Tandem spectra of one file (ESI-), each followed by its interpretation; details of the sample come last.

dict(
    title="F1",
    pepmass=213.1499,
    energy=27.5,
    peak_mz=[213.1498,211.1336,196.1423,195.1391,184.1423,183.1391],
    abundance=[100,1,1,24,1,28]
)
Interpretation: Ion C12H21O3-, likely [M-H]- of C12H22O3; structure open. Estimated probability 1.00.
Annotated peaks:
- 213.1498 = precursor
- 195.1391 = C12H19O2- (loss of H2O)
- 183.1391 = C11H19O2- (loss of CH2O)

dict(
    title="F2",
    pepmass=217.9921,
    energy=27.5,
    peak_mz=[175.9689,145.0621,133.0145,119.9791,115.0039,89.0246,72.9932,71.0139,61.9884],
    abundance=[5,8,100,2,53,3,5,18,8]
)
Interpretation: No confident formula. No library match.

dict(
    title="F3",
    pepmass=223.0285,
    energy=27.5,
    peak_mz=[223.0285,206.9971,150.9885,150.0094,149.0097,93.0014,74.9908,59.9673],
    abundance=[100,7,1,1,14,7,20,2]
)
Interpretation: Tentative formulas, best first: C7H11O6S- (score 0.79, explains 90%). If right, neutral C7H12O6S, [M-H]-. Assuming C7H11O6S-: main product ions: 206.9971 C6H7O6S-, 149.0097 C4H5O6-, 93.0014 C2H5O2S-, 74.9908 C2H3OS-. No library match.

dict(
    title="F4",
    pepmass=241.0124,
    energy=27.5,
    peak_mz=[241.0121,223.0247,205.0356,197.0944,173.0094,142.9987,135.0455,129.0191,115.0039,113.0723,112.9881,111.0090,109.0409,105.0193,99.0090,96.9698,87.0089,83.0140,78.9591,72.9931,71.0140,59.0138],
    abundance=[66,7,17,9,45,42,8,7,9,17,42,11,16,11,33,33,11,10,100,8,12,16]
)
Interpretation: Losses from the precursor: HCl to 205.0356, C6H10O5 to 78.9591. Small ions: 173.0094 C6H5O6-, 115.0039 C4H3O4-, 111.0090 C5H3O3-, 109.0409 C5H5N2O-, 105.0193 C3H5O4-, 99.0090 C4H3O3-, 87.0089 C3H3O3-, 83.0140 C4H3O2-, 72.9931 C2HO3-, 71.0140 C3H3O2-, 59.0138 C2H3O2-. Tentative formulas, best first: C6H10O8P- (score 0.36, explains 80%). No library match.

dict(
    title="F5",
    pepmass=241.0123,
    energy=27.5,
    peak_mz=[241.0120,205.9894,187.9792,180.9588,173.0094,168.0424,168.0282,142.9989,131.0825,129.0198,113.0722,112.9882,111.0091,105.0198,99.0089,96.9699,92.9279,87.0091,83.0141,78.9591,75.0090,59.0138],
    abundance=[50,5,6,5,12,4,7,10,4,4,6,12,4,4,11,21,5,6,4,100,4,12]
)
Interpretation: Ion C6H10O8P-, likely [M-H]- of C6H11O8P; structure open. Estimated probability 0.72.
Annotated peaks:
- 241.0120 = precursor
- 142.9989 = C5H3O5- (loss of CH7O3P)
- 129.0198 = C5H5O4- (loss of CH5O4P)
- 112.9882 = C4HO4- (loss of C2H9O4P)
- 111.0091 = C5H3O3- (loss of CH7O5P)
- 99.0089 = C4H3O3- (loss of C2H7O5P)
- 96.9699 = H2O4P- (loss of C6H8O4)
- 87.0091 = C3H3O3- (loss of C3H7O5P)
- 78.9591 = O3P- (loss of C6H10O5)
- 59.0138 = C2H3O2- (loss of C4H7O6P)

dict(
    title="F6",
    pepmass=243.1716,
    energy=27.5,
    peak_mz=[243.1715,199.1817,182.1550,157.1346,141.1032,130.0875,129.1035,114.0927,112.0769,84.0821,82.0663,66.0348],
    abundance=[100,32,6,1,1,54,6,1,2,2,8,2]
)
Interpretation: Ion C12H23N2O3-, likely [M-H]- of C12H24N2O3; structure open. Class: Carboxylic acids and derivatives. Estimated probability 0.99.
Chance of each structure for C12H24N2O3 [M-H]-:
- Leucylleucine, CC(C)CC(N)C(=O)NC(CC(C)C)C(=O)O, p=30%
- H-Leu-Ile-OH, CCC(C)C(NC(=O)C(N)CC(C)C)C(=O)O, p=13%
- H-Ile-Leu-OH, CCC(C)C(N)C(=O)NC(CC(C)C)C(=O)O, p=5%
- Isoleucylisoleucine, CCC(C)C(N)C(=O)NC(C(=O)O)C(C)CC, p=4%
- other, p=48%
Annotated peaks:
- 243.1715 = precursor
- 199.1817 = C11H23N2O- (loss of CO2)
- 182.1550 = C11H20NO- (loss of CH3NO2)
- 130.0875 = C6H12NO2- (loss of C6H11NO)
- 129.1035 = C6H13N2O- (loss of C6H10O2)
- 82.0663 = C5H8N- (loss of C7H15NO3)

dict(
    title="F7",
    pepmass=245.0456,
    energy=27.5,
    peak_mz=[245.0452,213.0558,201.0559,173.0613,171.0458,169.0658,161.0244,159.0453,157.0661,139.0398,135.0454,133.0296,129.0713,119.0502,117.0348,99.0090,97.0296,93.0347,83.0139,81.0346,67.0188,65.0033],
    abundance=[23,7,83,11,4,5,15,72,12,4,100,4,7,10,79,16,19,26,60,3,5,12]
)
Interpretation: Ion C13H9O5-, likely [M-H]- of C13H10O5; structure open. Estimated probability 0.99.
Annotated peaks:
- 245.0452 = precursor
- 201.0559 = C12H9O3- (loss of CO2)
- 173.0613 = C11H9O2- (loss of C2O3)
- 171.0458 = C11H7O2- (loss of C2H2O3)
- 161.0244 = C9H5O3- (loss of C4H4O2)
- 159.0453 = C10H7O2- (loss of C3H2O3)
- 157.0661 = C11H9O- (loss of C2O4)
- 133.0296 = C8H5O2- (loss of C5H4O3)
- 129.0713 = C10H9- (loss of C3O5)
- 117.0348 = C8H5O- (loss of C5H4O4)
- 99.0090 = C4H3O3- (loss of C9H6O2)
- 97.0296 = C5H5O2- (loss of C8H4O3)
- 93.0347 = C6H5O- (loss of C7H4O4)
- 83.0139 = C4H3O2- (loss of C9H6O3)
- 67.0188 = C4H3O- (loss of C9H6O4)
- 65.0033 = C4HO- (loss of C9H8O4)

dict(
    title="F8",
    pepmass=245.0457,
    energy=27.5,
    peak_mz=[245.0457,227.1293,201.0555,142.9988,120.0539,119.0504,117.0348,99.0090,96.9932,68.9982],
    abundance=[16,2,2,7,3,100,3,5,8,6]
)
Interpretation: Ion C13H9O5-, likely [M-H]- of C13H10O5; structure open.

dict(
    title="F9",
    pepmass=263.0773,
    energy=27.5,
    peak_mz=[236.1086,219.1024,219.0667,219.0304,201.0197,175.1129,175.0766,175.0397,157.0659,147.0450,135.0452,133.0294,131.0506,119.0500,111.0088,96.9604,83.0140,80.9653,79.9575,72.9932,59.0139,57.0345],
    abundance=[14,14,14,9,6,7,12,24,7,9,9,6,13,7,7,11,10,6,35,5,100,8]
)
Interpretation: The ion is C10H15O8-.

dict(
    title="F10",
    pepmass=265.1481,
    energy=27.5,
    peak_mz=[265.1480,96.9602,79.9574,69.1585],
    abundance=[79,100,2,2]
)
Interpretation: [M-H]- of C12H26O4S: Dodecyl sulfate, CCCCCCCCCCCCOS(=O)(=O)O, or an isomer much like it. Class: Organic sulfuric acids and derivatives. Estimated probability 0.91.
Chance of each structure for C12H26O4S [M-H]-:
- Dodecyl sulfate, CCCCCCCCCCCCOS(=O)(=O)O, p=91%
- other, p=9%
Annotated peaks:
- 265.1480 = precursor
- 96.9602 = HO4S- (loss of C12H24)

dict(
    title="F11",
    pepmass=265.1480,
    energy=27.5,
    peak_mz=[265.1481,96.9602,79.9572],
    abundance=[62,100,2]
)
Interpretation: Likely Dodecyl sulfate, CCCCCCCCCCCCOS(=O)(=O)O or a close isomer (C12H26O4S, [M-H]-). Class: Organic sulfuric acids and derivatives. Estimated probability 0.71.
Chance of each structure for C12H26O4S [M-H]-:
- Dodecyl sulfate, CCCCCCCCCCCCOS(=O)(=O)O, p=71%
- other, p=29%
Annotated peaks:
- 265.1481 = precursor
- 96.9602 = HO4S- (loss of C12H24)

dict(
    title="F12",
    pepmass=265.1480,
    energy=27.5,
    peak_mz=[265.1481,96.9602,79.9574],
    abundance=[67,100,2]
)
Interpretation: Likely Dodecyl sulfate, CCCCCCCCCCCCOS(=O)(=O)O or a close isomer (C12H26O4S, [M-H]-). Class: Organic sulfuric acids and derivatives. Estimated probability 0.71.
Chance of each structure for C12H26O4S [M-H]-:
- Dodecyl sulfate, CCCCCCCCCCCCOS(=O)(=O)O, p=71%
- other, p=29%
Annotated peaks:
- 265.1481 = precursor
- 96.9602 = HO4S- (loss of C12H24)

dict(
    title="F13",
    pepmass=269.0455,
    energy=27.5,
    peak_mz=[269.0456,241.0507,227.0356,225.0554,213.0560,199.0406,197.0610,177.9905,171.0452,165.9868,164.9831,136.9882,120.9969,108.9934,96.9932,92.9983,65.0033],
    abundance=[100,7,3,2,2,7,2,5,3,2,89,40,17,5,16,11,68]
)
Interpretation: The ion is C15H9O5-. Estimated probability 1.00.
Annotated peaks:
- 269.0456 = precursor
- 241.0507 = C14H9O4- (loss of CO)
- 199.0406 = C12H7O3- (loss of C3H2O2)
- 96.9932 = C4HO3- (loss of C11H8O2)
- 65.0033 = C4HO-

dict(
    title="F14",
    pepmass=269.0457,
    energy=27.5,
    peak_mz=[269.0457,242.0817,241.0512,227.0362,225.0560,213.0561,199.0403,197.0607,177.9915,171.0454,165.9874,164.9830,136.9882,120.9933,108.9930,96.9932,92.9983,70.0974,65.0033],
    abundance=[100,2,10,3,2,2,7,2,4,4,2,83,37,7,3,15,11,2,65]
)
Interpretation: The ion is C15H9O5-. Estimated probability 1.00.
Annotated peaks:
- 269.0457 = precursor
- 241.0512 = C14H9O4- (loss of CO)
- 199.0403 = C12H7O3- (loss of C3H2O2)
- 171.0454 = C11H7O2- (loss of C4H2O3)
- 96.9932 = C4HO3- (loss of C11H8O2)
- 65.0033 = C4HO-

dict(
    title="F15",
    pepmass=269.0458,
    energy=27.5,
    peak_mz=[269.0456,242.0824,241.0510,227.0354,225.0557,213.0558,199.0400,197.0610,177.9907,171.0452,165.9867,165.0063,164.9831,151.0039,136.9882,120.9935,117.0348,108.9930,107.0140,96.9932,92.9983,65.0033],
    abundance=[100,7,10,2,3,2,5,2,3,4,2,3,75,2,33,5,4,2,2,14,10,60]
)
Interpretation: The ion is C15H9O5-. Estimated probability 1.00.
Annotated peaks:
- 269.0456 = precursor
- 241.0510 = C14H9O4- (loss of CO)
- 225.0557 = C14H9O3- (loss of CO2)
- 199.0400 = C12H7O3- (loss of C3H2O2)
- 171.0452 = C11H7O2- (loss of C4H2O3)
- 117.0348 = C8H5O- (loss of C7H4O4)
- 96.9932 = C4HO3- (loss of C11H8O2)
- 65.0033 = C4HO-

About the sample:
Source given for the study: Scutellaria barbata
Mass spectrometer: Q Exactive
Project: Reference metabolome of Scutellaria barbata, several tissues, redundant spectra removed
